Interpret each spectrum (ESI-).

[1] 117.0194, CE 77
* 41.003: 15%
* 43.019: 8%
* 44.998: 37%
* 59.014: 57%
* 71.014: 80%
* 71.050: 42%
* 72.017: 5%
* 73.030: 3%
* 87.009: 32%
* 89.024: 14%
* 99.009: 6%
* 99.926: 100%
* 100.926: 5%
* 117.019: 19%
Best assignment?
Ion formula C4H5O4-; adduct and structure open. The spectrum may be mixed. tR 3.2 min.
Annotated peaks: 117.019: C4H5O4- (precursor) | 99.009: C4H3O3- loss of H2O | 89.024: C3H5O3- loss of CO | 87.009: C3H3O3- loss of CH2O | 71.014: C3H3O2- loss of CH2O2 | 59.014: C2H3O2- loss of C2H2O2 | 44.998: CHO2- loss of C3H4O2 | 43.019: C2H3O- loss of C2H2O3 | 41.003: C2HO- loss of C2H4O3

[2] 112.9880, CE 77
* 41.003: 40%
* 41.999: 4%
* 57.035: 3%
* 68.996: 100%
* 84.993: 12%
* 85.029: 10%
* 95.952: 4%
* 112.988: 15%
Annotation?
Small ions: 41.003 C2HO-. No confident formula. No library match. The spectrum may be mixed. tR 3.2 min.

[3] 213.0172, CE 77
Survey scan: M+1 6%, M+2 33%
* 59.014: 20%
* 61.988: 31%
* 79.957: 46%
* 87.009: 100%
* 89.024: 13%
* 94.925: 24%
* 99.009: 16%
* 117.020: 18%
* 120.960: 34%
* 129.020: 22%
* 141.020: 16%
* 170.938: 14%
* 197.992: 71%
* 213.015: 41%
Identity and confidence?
Tentative composition C6H10ClO6-. tR 3.2 min.

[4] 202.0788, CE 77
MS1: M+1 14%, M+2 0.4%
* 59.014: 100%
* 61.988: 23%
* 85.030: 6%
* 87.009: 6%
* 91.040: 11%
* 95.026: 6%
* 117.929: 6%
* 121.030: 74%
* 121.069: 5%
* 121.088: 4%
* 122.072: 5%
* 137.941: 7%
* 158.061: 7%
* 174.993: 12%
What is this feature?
Small ions: 95.026 C4H3N2O-. No confident formula. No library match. tR 3.2 min.

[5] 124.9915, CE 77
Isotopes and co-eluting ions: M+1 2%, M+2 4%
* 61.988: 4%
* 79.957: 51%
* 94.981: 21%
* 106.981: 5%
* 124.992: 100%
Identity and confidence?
Likely Isethionic acid, O=S(=O)(O)CCO (C2H6O4S, [M-H]-). Class: Organic sulfonic acids and derivatives. tR 3.2 min.
Possible structures for C2H6O4S [M-H]- (probability): Isethionic acid, O=S(=O)(O)CCO 0.89 | other 0.11
Annotated peaks: 124.992: C2H5O4S- (precursor) | 106.981: C2H3O3S- loss of H2O | 94.981: CH3O3S- loss of CH2O

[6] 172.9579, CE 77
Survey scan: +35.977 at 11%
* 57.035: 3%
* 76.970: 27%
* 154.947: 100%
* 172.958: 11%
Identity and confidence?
Losses from the precursor: H2O to 154.947. Ranked ion formulas (unconfirmed): C5H2ClN2OS- (score 0.48, explains 49%). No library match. tR 3.2 min.

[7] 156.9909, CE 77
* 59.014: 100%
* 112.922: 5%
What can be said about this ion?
Losses from the precursor: H3PO4 to 59.014. Small ions: 59.014 C2H3O2-. No confident formula. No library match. The spectrum may be mixed. tR 3.2 min.

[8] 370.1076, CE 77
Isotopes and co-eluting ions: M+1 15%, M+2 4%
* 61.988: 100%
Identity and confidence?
Tentative composition C15H20N3O6S-. tR 3.2 min.

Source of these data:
Species: Mus musculus
Mass spectrometer: Thermo orbitrap exploris 240
Genotype: MBC knockout
Treatment: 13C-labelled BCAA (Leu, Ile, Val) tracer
Material: differentiated brown adipocytes
Time: 24 h
Sample metadata: chromatography: HILIC; ACQUITY UPLC BEH Amide (100 × 2.1mm, 1.7um); Cell
Project: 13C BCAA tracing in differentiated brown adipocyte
